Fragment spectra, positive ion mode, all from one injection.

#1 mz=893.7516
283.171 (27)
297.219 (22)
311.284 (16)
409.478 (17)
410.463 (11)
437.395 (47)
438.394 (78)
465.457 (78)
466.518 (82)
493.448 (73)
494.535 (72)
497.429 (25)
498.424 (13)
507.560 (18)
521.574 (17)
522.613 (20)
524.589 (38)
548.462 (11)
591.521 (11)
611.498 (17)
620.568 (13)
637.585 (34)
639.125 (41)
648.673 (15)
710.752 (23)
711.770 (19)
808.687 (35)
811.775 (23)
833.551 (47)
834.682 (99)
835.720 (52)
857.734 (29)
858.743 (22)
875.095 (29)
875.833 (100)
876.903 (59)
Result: Mass differences fit 2 H2O to 857.734, C3H9N to 834.682. No formula scored well. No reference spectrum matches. Eluted at 67.1 min.

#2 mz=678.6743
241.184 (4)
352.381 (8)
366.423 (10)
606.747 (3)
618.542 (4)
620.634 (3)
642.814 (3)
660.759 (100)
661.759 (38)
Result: Ion formula C44H88NO3+; adduct and structure open. A better scan would help confirm this. Eluted at 67.1 min.

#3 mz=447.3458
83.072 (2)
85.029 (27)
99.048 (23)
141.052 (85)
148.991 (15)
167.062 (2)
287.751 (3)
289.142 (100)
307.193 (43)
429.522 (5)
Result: Ion formula probably C28H47O4+. A better scan would help confirm this. Some main peaks are unassigned, so the spectrum may be mixed. Eluted at 67.2 min.

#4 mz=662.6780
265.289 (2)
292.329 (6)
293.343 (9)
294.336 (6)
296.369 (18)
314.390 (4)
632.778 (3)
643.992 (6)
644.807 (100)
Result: Ion formula C44H88NO2+; adduct and structure open. A better scan would help confirm this. Some main peaks are unassigned, so the spectrum may be mixed. Eluted at 67.0 min.

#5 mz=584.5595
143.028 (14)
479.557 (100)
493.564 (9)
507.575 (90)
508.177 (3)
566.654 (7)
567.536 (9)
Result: Ion formula probably C36H74NO4+. A better scan would help confirm this. Eluted at 67.2 min.
Annotated peaks: m/z 479.557 C34H71+; m/z 567.536 C36H71O4+ loss of NH3

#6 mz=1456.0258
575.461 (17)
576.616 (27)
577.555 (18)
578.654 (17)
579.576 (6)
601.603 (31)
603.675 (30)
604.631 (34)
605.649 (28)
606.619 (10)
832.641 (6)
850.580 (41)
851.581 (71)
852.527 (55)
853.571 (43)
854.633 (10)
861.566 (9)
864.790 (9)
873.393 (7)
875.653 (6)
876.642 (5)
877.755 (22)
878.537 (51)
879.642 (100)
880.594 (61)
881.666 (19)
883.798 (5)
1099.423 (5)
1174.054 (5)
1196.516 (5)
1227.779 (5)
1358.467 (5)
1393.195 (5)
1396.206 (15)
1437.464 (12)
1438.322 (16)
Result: Ion formula probably C81H149O17P2+. This ion alone may not settle the call. Some main peaks are unassigned, so the spectrum may be mixed. Eluted at 67.1 min.

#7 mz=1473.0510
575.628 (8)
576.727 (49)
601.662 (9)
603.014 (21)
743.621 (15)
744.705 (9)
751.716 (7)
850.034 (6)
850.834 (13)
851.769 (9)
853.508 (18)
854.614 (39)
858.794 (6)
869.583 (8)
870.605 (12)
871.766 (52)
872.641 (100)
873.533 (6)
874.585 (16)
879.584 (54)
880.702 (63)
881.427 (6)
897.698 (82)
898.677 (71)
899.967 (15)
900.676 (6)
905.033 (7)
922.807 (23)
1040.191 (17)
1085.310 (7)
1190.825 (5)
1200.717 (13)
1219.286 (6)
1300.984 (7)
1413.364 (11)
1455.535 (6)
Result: Ion formula probably C81H152NO17P2+. A better scan would help confirm this. Some main peaks are unassigned, so the spectrum may be mixed. Eluted at 67.0 min.

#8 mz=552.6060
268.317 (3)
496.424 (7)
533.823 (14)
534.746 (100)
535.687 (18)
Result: Reads as inorganic or metal-containing ion. Eluted at 67.2 min.

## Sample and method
Sample origin: Homo sapiens
Acquired on: LTQ Orbitrap Velos
Time: 24 hours
Method: lipidomics, positive mode
Material: Calu-3 2B4 cells
Treatment: MERS-CoV delta35 mutant infection
Project: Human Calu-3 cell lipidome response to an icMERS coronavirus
